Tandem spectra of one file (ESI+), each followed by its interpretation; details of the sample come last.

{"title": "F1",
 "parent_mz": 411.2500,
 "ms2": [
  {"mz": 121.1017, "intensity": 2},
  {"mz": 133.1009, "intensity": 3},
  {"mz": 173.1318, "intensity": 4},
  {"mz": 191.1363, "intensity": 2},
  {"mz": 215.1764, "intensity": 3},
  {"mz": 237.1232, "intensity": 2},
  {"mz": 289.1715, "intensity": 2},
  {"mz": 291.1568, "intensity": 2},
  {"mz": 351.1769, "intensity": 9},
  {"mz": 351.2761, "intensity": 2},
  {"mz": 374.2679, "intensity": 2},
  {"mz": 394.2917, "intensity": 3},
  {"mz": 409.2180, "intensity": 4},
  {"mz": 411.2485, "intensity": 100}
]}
Tentative composition C24H36NaO4+. A better scan would help confirm this. Observed at 5.2 min.

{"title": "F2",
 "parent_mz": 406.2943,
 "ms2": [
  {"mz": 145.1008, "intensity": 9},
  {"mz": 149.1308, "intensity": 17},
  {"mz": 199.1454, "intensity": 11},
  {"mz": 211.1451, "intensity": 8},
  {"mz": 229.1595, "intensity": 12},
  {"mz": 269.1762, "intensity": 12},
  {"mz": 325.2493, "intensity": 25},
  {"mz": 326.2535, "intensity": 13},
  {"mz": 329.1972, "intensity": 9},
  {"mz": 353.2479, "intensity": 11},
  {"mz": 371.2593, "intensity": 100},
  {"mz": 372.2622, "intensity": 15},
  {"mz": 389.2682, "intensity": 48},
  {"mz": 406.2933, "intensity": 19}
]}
Composition C24H40NO4+; not identified further. A better scan would help confirm this. Observed at 5.2 min.

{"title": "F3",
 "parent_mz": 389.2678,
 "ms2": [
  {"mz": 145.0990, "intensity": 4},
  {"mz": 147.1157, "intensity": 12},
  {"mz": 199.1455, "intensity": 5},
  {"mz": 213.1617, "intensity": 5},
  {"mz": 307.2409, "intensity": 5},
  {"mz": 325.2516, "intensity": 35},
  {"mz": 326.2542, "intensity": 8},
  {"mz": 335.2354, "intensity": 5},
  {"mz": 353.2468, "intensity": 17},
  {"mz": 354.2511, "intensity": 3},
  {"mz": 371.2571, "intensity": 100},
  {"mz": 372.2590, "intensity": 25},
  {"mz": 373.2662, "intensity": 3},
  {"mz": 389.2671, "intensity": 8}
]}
Composition C24H37O4+; not identified further. A better scan would help confirm this. Observed at 5.2 min.

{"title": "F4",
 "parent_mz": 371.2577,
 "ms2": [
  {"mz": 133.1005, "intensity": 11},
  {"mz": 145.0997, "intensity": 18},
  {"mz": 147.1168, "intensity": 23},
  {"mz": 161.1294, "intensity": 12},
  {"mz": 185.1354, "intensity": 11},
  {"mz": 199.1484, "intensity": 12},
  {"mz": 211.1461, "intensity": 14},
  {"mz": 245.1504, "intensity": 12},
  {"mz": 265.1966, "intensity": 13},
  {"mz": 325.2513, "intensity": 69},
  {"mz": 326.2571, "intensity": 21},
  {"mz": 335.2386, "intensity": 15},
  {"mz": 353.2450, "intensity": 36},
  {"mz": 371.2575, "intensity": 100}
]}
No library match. No formula scored well. Mass differences fit H2O to 353.2450, CH2O2 to 325.2513. By mass alone: 145.0997 C11H13+, 133.1005 C10H13+. Observed at 5.2 min.

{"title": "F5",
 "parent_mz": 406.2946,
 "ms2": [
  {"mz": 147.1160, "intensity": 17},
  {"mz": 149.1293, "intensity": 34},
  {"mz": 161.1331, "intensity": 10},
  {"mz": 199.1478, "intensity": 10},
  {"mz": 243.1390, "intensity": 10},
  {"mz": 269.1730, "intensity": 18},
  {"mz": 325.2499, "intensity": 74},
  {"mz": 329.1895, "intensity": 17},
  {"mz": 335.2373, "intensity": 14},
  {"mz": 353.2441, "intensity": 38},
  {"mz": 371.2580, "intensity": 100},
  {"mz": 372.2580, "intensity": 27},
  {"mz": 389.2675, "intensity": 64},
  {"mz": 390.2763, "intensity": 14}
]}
Composition C24H40NO4+; not identified further. A better scan would help confirm this. Observed at 5.2 min.

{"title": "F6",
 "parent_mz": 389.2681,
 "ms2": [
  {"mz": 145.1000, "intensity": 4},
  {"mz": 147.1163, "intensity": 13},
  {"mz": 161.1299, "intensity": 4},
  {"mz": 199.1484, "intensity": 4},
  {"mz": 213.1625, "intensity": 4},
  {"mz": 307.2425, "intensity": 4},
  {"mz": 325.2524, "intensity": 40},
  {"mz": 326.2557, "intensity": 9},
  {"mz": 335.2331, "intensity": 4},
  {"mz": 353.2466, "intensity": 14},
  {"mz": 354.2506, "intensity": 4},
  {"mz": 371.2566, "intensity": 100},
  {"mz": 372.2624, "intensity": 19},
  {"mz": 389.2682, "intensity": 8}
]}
Tentatively 3,12-Diketocholanic acid, CC(CCC(=O)O)C1CCC2C3CCC4CC(=O)CCC4(C)C3CC(=O)C12C or a related isomer (C24H36O4, [M+H]+). Class: Steroids and steroid derivatives. Observed at 5.2 min.
Annotated peaks: 389.2682: C24H37O4+ (precursor); 371.2566: C24H35O3+ (loss of H2O); 335.2331: C24H31O+ (loss of 3 H2O); 147.1163: C11H15+
Ranked candidates for C24H36O4 [M+H]+: 3,12-Diketocholanic acid, CC(CCC(=O)O)C1CCC2C3CCC4CC(=O)CCC4(C)C3CC(=O)C12C, p=0.32; 7,12-Dioxo-5beta-cholan-24-oic acid, CC(CCC(=O)O)C1CCC2C3C(=O)CC4CCCCC4(C)C3CC(=O)C12C, p=0.05; something else, p=0.63

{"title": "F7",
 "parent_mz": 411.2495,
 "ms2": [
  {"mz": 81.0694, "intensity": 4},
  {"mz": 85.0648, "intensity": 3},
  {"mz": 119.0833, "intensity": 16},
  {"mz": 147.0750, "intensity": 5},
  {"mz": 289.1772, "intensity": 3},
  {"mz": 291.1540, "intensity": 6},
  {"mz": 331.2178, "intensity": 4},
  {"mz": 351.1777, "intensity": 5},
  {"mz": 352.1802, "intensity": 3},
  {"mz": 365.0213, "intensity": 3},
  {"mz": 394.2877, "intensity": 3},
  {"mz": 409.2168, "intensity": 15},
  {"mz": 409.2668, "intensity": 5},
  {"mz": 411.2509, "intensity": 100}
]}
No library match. No formula scored well. By mass alone: 147.0750 C5H11N2O3+, 85.0648 C5H9O+, 81.0694 C6H9+. Observed at 5.2 min.

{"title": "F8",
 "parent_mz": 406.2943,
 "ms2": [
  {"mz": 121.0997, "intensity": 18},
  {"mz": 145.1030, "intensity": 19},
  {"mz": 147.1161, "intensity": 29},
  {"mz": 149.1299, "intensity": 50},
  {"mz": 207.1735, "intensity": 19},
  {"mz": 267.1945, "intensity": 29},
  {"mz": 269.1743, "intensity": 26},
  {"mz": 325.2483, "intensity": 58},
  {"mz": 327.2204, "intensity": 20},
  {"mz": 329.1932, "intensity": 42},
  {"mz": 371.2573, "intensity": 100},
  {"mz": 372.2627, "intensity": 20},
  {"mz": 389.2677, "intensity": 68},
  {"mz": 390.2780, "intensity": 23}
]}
Tentative composition C24H40NO4+. Observed at 5.2 min.

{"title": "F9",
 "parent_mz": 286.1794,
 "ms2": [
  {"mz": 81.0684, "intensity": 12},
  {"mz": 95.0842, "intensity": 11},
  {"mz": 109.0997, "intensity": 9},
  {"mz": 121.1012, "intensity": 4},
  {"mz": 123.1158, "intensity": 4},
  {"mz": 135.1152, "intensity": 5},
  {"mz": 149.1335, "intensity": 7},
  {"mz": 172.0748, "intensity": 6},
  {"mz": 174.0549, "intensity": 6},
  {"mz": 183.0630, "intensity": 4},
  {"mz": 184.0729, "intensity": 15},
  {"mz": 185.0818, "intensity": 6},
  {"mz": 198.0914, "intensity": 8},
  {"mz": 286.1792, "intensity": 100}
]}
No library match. No formula scored well. By mass alone: 135.1152 C10H15+, 123.1158 C9H15+, 109.0997 C8H13+, 95.0842 C7H11+. Observed at 5.2 min.

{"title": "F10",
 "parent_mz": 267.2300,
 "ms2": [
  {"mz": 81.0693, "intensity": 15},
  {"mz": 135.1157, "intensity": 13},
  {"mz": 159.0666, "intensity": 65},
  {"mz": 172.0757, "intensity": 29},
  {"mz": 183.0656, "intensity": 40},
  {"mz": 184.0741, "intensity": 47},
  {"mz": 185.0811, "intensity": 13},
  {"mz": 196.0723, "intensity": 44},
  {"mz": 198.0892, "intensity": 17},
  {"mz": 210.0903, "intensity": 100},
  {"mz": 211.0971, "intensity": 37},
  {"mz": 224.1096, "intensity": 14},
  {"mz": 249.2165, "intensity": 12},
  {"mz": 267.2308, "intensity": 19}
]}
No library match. No formula scored well. By mass alone: 135.1157 C10H15+, 81.0693 C6H9+. Observed at 5.2 min.

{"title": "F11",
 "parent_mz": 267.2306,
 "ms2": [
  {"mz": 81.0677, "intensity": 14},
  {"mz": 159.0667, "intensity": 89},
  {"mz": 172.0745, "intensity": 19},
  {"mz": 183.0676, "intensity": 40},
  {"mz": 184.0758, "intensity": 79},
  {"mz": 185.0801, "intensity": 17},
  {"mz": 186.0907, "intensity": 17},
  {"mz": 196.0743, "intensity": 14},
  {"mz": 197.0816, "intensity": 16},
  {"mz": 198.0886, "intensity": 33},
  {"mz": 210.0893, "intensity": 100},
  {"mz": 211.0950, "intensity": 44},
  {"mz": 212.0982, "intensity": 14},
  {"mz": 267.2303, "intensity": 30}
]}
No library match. No formula scored well. Observed at 5.2 min.

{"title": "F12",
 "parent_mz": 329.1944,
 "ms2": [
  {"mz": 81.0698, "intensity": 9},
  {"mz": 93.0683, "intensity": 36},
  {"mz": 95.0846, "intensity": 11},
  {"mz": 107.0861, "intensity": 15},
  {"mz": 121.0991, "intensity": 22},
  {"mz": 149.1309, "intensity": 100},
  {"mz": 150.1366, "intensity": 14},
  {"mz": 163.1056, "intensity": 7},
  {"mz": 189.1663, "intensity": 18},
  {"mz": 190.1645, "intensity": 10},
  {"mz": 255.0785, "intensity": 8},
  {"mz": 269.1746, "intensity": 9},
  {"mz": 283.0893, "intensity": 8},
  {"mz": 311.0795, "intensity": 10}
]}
Ion C17H29O6+, likely [M+H]+ of C17H28O6; structure open. A better scan would help confirm this. Observed at 5.3 min.
Annotated peaks: 149.1309: C11H17+; 95.0846: C7H11+; 93.0683: C7H9+; 81.0698: C6H9+

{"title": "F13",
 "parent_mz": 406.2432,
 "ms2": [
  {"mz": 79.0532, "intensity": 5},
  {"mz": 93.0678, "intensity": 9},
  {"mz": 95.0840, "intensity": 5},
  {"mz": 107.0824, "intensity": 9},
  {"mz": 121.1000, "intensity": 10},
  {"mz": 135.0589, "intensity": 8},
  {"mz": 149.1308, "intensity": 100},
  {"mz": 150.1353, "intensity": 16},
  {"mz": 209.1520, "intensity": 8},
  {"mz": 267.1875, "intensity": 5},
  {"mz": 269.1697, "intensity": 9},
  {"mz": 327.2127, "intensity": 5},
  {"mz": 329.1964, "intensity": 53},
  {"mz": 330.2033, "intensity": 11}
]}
Tentative composition C19H36NO8+. A better scan would help confirm this. Observed at 5.3 min.
Annotated peaks: 327.2127: C18H31O5+ (loss of CH5NO3); 209.1520: C13H21O2+; 149.1308: C11H17+; 121.1000: C9H13+; 95.0840: C7H11+; 79.0532: C6H7+

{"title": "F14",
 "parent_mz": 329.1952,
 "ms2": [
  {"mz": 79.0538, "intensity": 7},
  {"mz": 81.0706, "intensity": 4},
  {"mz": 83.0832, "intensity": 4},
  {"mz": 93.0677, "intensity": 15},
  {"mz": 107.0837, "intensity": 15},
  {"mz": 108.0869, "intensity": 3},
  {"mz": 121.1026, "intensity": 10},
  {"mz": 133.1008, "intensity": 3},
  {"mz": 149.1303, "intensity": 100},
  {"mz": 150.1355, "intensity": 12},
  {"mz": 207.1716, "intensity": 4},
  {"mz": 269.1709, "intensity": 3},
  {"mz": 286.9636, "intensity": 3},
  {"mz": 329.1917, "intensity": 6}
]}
Ion C17H29O6+, likely [M+H]+ of C17H28O6; structure open. A better scan would help confirm this. Observed at 5.3 min.
Annotated peaks: 329.1917: C17H29O6+ (precursor); 149.1303: C11H17+; 107.0837: C8H11+; 79.0538: C6H7+

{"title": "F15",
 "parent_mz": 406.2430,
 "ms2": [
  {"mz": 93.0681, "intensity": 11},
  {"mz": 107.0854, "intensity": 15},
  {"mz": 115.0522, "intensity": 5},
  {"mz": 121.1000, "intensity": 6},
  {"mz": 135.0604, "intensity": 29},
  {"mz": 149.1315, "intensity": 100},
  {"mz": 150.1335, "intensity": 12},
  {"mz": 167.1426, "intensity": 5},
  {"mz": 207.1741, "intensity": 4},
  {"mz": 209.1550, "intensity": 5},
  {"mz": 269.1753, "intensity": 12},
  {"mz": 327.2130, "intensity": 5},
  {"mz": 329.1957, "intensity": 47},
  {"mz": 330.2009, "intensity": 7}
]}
Tentative composition C19H36NO8+. A better scan would help confirm this. Observed at 5.3 min.
Annotated peaks: 327.2130: C18H31O5+ (loss of CH5NO3); 269.1753: C18H23NO+•; 167.1426: C11H19O+; 149.1315: C11H17+; 121.1000: C9H13+; 107.0854: C8H11+
Ranked candidates for C19H32O8 [M+NH4]+: icariside B5, CC1=CC(=O)CC(C)(C)C1(O)CCC(C)OC1OC(CO)C(O)C(O)C1O, p=0.06; Rehmaionoside C, CC(=O)C=CC1(O)C(C)(C)CCCC1(C)OC1OC(CO)C(O)C(O)C1O, p=0.04; something else, p=0.90

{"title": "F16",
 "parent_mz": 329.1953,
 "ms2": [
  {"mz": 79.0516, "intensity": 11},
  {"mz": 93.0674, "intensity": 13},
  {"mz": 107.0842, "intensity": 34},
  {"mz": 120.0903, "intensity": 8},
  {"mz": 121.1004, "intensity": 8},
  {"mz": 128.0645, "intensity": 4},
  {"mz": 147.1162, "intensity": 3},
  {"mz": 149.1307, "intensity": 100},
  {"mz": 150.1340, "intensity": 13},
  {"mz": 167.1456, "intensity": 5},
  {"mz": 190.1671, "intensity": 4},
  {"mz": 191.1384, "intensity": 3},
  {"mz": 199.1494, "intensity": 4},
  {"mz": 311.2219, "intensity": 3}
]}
Tentative composition C17H29O6+. A better scan would help confirm this. Observed at 5.3 min.
Annotated peaks: 149.1307: C11H17+; 121.1004: C9H13+; 107.0842: C8H11+

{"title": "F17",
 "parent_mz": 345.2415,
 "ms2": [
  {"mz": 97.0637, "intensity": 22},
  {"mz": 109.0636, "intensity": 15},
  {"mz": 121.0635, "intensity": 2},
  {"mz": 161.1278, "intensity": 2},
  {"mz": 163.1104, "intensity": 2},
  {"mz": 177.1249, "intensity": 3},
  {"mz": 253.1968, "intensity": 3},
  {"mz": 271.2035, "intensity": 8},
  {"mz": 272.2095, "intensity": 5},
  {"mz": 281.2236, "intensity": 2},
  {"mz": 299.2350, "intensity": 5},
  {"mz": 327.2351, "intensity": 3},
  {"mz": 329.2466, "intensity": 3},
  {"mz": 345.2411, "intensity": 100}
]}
Tentatively 3-oxo-23,24-bisnor-4-cholenoate, CC(C(=O)O)C1CCC2C3CCC4=CC(=O)CCC4(C)C3CCC12C (C22H32O3, [M+H]+). Class: Steroids and steroid derivatives. Observed at 5.3 min.
Annotated peaks: 345.2411: C22H33O3+ (precursor); 299.2350: C21H31O+ (loss of CH2O2); 281.2236: C21H29+ (loss of CH2O2 + H2O); 271.2035: C19H27O+ (loss of C3H6O2); 163.1104: C11H15O+; 121.0635: C8H9O+; 109.0636: C7H9O+; 97.0637: C6H9O+
Ranked candidates for C22H32O3 [M+H]+: 3-oxo-23,24-bisnor-4-cholenoate, CC(C(=O)O)C1CCC2C3CCC4=CC(=O)CCC4(C)C3CCC12C, p=0.54; CC(O)(C=O)C1CCC2C3CCC4=CC(=O)CCC4(C)C3CCC21C, p=0.06; Testosterone propionate, CCC(=O)OC1CCC2C3CC=C4CC(=O)CCC4(C)C3CCC12C, p=0.04; something else, p=0.36

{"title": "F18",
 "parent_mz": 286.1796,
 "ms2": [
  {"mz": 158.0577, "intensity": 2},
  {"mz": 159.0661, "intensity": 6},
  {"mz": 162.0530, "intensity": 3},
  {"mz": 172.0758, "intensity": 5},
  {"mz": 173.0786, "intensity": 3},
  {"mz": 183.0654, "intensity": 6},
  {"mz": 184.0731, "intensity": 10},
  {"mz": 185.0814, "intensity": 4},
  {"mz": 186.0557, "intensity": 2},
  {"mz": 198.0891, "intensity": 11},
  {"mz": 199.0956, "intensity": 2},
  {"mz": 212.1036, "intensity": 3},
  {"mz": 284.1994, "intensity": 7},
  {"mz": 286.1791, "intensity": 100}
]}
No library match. No formula scored well. Observed at 5.3 min.

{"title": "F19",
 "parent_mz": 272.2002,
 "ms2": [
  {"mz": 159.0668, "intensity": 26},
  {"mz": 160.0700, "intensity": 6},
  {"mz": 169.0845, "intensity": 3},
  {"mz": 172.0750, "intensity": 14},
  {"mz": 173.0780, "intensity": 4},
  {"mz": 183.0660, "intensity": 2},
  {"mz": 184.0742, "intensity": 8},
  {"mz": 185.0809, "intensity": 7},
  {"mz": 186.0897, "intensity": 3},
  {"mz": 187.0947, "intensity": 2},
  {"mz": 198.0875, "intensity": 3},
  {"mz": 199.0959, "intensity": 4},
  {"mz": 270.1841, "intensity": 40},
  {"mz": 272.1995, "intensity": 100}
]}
Composition C18H26NO+; not identified further. A better scan would help confirm this. Observed at 5.3 min.

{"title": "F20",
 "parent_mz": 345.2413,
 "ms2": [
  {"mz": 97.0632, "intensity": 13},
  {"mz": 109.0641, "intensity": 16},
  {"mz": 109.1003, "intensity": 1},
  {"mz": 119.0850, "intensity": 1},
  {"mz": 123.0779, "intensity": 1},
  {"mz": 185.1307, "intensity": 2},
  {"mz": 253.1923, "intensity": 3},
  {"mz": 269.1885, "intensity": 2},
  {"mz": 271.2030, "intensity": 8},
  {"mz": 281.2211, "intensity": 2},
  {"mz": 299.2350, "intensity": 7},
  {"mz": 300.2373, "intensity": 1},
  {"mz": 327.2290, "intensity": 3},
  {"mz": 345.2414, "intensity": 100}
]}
Tentatively 3-oxo-23,24-bisnor-4-cholenoate, CC(C(=O)O)C1CCC2C3CCC4=CC(=O)CCC4(C)C3CCC12C (C22H32O3, [M+H]+). Class: Steroids and steroid derivatives. Observed at 5.3 min.
Annotated peaks: 345.2414: C22H33O3+ (precursor); 327.2290: C22H31O2+ (loss of H2O); 299.2350: C21H31O+ (loss of CH2O2); 271.2030: C19H27O+ (loss of C3H6O2); 269.1885: C19H25O+ (loss of C3H8O2); 253.1923: C19H25+ (loss of C3H8O3); 185.1307: C14H17+; 119.0850: C9H11+; 109.1003: C8H13+; 109.0641: C7H9O+; 97.0632: C6H9O+
Ranked candidates for C22H32O3 [M+H]+: 3-oxo-23,24-bisnor-4-cholenoate, CC(C(=O)O)C1CCC2C3CCC4=CC(=O)CCC4(C)C3CCC12C, p=0.55; CC(O)(C=O)C1CCC2C3CCC4=CC(=O)CCC4(C)C3CCC21C, p=0.06; Testosterone propionate, CCC(=O)OC1CCC2C3CC=C4CC(=O)CCC4(C)C3CCC12C, p=0.04; something else, p=0.35

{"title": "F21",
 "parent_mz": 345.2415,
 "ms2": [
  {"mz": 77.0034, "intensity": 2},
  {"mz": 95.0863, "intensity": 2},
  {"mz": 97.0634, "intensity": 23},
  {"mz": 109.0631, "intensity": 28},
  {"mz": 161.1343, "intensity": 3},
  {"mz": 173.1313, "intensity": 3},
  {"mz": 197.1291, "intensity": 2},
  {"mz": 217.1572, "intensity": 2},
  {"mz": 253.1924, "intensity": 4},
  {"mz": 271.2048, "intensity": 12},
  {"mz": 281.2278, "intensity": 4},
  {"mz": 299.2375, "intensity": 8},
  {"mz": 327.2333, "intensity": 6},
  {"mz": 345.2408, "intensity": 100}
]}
Composition C22H33O3+; not identified further. Class: Steroids and steroid derivatives. A better scan would help confirm this. Observed at 5.3 min.
Annotated peaks: 345.2408: C22H33O3+ (precursor); 253.1924: C19H25+ (loss of C3H8O3); 217.1572: C15H21O+; 173.1313: C13H17+; 109.0631: C7H9O+; 97.0634: C6H9O+
Ranked candidates for C22H32O3 [M+H]+: Testosterone propionate, CCC(=O)OC1CCC2C3CCC4=CC(=O)CCC4(C)C3CCC12C, p=0.10; 3-oxo-23,24-bisnor-4-cholenoate, CC(C(=O)O)C1CCC2C3CCC4=CC(=O)CCC4(C)C3CCC12C, p=0.06; CC(=O)C1(CO)CCC2C3CCC4=CC(=O)CCC4(C)C3CCC21C, p=0.03; something else, p=0.81

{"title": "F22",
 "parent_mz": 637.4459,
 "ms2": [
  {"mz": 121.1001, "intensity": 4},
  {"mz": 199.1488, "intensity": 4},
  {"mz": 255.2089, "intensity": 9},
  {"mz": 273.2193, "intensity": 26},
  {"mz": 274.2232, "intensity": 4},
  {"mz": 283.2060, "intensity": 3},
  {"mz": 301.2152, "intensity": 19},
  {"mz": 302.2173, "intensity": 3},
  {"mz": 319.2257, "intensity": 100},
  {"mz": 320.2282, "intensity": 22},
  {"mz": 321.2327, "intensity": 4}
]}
Tentative composition C40H61O6+. A better scan would help confirm this. Observed at 5.3 min.

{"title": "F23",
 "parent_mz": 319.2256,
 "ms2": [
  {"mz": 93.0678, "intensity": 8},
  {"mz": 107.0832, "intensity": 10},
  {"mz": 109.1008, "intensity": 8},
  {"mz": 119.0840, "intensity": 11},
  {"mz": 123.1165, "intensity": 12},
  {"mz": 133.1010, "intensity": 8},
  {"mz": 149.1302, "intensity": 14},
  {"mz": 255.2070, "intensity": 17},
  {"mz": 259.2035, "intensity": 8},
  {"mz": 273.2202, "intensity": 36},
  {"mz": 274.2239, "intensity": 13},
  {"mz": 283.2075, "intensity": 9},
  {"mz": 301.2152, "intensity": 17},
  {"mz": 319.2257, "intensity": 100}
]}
Composition C20H31O3+; not identified further. Observed at 5.4 min.

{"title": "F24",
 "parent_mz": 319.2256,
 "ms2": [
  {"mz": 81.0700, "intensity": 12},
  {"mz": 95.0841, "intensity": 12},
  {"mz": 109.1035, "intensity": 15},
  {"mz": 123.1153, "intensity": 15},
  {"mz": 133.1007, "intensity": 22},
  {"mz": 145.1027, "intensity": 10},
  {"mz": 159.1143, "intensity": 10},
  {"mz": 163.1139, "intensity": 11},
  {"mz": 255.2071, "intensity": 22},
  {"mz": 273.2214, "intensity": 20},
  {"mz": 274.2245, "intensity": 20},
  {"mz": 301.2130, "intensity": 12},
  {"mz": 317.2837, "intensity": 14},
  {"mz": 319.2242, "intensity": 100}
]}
Composition C20H31O3+; not identified further. Observed at 5.4 min.

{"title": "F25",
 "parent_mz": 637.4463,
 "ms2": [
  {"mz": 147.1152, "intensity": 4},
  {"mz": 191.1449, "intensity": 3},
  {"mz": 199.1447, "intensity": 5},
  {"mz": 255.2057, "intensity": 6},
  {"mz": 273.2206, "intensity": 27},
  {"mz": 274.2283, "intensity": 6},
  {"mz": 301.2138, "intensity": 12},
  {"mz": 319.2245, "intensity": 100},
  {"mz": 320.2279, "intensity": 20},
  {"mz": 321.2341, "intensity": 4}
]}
Tentative composition C40H61O6+. A better scan would help confirm this. Observed at 5.4 min.
Annotated peaks: 319.2245: C20H31O3+; 301.2138: C20H29O2+

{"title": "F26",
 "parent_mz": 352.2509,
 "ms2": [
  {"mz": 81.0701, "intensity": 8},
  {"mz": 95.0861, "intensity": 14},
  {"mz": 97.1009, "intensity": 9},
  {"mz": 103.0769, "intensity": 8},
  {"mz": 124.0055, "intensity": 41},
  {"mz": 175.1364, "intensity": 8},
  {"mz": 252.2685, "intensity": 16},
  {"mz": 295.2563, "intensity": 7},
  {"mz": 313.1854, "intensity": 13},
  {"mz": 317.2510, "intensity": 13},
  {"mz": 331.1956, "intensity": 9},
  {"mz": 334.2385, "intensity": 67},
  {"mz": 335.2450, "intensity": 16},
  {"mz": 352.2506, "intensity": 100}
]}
Tentative composition C17H38NO4S+. Observed at 5.4 min.
Annotated peaks: 352.2506: C17H38NO4S+ (precursor); 334.2385: C17H36NO3S+ (loss of H2O); 124.0055: C2H6NO3S+; 97.1009: C7H13+; 81.0701: C6H9+
Ranked candidates for C17H37NO4S [M+H]+: Capnine, CC(C)CCCCCCCCCCCC(O)C(N)CS(=O)(=O)O, p=0.38; something else, p=0.62

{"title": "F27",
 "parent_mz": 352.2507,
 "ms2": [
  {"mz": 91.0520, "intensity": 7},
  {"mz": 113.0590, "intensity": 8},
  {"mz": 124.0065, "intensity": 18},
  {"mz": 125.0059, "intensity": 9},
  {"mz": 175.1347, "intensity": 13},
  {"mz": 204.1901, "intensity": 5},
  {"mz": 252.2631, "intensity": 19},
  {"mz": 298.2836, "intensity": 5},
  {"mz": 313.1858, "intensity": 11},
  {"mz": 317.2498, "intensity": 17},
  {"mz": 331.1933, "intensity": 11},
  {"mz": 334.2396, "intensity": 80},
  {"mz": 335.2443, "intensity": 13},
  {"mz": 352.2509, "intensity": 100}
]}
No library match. No formula scored well. Mass differences fit H2O to 334.2396. By mass alone: 113.0590 C6H9O2+. Observed at 5.4 min.

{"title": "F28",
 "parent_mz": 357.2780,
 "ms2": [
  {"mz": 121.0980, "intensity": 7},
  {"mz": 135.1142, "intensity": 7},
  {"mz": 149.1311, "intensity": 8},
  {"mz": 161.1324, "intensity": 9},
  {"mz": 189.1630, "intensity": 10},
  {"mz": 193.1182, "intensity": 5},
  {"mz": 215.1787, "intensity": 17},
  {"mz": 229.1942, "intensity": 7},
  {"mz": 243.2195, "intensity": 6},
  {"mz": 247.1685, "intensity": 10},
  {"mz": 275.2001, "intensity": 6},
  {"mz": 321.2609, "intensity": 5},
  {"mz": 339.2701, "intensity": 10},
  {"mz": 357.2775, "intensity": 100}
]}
Composition C24H37O2+; not identified further. Observed at 5.4 min.

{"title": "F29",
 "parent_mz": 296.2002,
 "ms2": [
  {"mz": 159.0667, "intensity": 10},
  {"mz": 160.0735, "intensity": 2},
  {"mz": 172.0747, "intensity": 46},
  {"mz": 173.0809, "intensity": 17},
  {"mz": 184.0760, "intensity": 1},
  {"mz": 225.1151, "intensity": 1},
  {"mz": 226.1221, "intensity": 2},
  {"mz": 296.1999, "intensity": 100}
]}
Tentative composition C20H26NO+. A better scan would help confirm this. Observed at 5.4 min.
Annotated peaks: 296.1999: C20H26NO+ (precursor); 172.0747: C11H10NO+; 159.0667: C10H9NO+•

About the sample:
Source: Homo sapiens
Mass spectrometer: maXis impact HD
Extract: 90% ethanol-water
Material: stool (fecal swab)
Method: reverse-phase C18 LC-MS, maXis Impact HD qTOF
Dataset: American Gut Phase 1 - Metabolomics
